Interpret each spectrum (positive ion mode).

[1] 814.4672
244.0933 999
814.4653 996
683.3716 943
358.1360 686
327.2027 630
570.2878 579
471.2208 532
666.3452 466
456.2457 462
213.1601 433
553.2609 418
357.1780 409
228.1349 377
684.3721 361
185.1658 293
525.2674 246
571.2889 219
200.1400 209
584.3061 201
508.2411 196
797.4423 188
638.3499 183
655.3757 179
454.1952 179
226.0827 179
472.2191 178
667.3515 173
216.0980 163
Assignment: Best ion formula, uncertain: C36H64N9O12+. tR 4.2 min.
Annotated peaks: 185.1658 = C10H21N2O+; 200.1400 = C9H18N3O2+; 213.1601 = C11H21N2O2+; 216.0980 = C8H14N3O4+; 226.0827 = C9H12N3O4+; 228.1349 = C10H18N3O3+; 244.0933 = C9H14N3O5+; 471.2208 = C19H31N6O8+; 472.2191 = C22H34NO10+; 570.2878 = C24H40N7O9+; 638.3499 = C29H48N7O9+; 655.3757 = C26H53N7O12+•; 666.3452 = C30H48N7O10+; 683.3716 = C30H51N8O10+; 797.4423 = C36H61N8O12+ (loss of NH3); 814.4653 = C36H64N9O12+ (precursor)

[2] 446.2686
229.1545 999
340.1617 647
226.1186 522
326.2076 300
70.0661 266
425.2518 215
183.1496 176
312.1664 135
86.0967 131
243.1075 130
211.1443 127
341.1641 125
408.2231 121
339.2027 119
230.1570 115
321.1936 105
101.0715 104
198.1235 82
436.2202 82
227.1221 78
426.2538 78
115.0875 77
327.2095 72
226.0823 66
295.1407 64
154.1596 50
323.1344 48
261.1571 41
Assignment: Fragments with one fitting formula: 101.0715 C4H9N2O+, 86.0967 C5H12N+. No confident formula. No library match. tR 4.3 min.

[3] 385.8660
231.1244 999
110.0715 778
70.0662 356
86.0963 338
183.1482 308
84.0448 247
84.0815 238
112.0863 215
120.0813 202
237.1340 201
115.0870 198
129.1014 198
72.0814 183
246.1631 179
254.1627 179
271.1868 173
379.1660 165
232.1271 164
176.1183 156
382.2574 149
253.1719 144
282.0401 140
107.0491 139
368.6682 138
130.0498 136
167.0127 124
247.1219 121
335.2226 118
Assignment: Fragments with one fitting formula: 130.0498 C5H8NO3+, 120.0813 C8H10N+, 115.0870 C5H11N2O+, 110.0715 C5H8N3+, 107.0491 C7H7O+, 86.0963 C5H12N+, 84.0448 C4H6NO+. No confident formula. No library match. tR 4.5 min.

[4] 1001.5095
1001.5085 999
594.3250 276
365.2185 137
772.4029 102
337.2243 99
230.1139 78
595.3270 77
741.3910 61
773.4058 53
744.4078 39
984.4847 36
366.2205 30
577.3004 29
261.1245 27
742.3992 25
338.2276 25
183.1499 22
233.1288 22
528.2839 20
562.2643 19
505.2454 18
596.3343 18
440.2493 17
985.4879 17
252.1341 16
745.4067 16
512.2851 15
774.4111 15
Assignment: [M+H]+ of C50H68N10O12; a weak lead is CCC(C)C(NC(=O)C1CCCN1C(=O)CNC(=O)C1CCCN1C(=O)C(Cc1ccccc1)NC(=O)C1CCCN1C(=O)C(N)Cc1ccc(O)cc1)C(=O)N1CCCC1C(=O)NC(CC(N)=O)C(=O)O or something close to it. Likely class: Carboxylic acids and derivatives. tR 4.4 min.
Annotated peaks: 183.1499 = C10H19N2O+; 230.1139 = C9H16N3O4+; 233.1288 = C13H17N2O2+; 252.1341 = C12H18N3O3+; 261.1245 = C14H17N2O3+; 337.2243 = C17H29N4O3+; 984.4847 = C50H66N9O12+ (loss of NH3); 1001.5085 = C50H69N10O12+ (precursor)
Candidates for C50H68N10O12 [M+H]+, with the chance of each: CCC(C)C(NC(=O)C1CCCN1C(=O)CNC(=O)C1CCCN1C(=O)C(Cc1ccccc1)NC(=O)C1CCCN1C(=O)C(N)Cc1ccc(O)cc1)C(=O)N1CCCC1C(=O)NC(CC(N)=O)C(=O)O 38%; other 62%

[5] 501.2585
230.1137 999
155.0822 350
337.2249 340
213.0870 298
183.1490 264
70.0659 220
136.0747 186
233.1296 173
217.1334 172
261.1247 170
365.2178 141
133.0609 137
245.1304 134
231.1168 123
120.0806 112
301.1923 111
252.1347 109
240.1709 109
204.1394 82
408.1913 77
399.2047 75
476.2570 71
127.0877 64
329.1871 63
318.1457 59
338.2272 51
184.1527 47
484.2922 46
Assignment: Fragments with one fitting formula: 155.0822 C7H11N2O2+, 120.0806 C8H10N+. No confident formula. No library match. tR 4.4 min.

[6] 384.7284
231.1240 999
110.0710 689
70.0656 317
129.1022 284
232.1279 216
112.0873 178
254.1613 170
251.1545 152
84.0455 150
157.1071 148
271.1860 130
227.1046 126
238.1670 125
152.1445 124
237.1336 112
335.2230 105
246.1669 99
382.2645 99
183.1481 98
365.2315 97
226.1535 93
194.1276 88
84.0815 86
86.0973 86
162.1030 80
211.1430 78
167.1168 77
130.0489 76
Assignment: Fragments with one fitting formula: 162.1030 C9H12N3+, 129.1022 C6H13N2O+, 112.0873 C5H10N3+, 110.0710 C5H8N3+, 70.0656 C4H8N+. No confident formula. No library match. tR 4.3 min.

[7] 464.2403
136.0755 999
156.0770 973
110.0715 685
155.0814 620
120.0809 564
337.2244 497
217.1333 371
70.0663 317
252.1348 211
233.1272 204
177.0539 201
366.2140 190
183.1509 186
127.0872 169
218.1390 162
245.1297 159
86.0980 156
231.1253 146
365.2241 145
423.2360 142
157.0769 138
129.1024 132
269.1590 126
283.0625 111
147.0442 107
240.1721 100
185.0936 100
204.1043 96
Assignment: Fragments with one fitting formula: 156.0770 C6H10N3O2+, 155.0814 C7H11N2O2+, 136.0755 C8H10NO+, 129.1024 C6H13N2O+, 127.0872 C6H11N2O+, 120.0809 C8H10N+, 110.0715 C5H8N3+. No confident formula. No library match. tR 4.1 min.

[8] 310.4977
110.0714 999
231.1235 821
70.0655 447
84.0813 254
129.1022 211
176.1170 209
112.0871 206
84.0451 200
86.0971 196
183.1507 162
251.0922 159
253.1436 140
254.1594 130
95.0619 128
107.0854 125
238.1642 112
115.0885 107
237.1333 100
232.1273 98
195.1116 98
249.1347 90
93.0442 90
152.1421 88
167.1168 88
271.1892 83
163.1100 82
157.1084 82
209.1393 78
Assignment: Fragments with one fitting formula: 110.0714 C5H8N3+, 107.0854 C8H11+, 84.0813 C5H10N+, 70.0655 C4H8N+. No confident formula. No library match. tR 4.4 min.

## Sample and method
Source given for the study: food metagenome
Acquired on: maXis
Preparation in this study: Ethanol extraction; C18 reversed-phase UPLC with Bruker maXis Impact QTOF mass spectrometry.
Material: food
Extract: ethanol
Method: C18 RP-UPLC, Bruker maXis Impact QTOF
Dataset: ONR - Human Diet - QTOF
Repository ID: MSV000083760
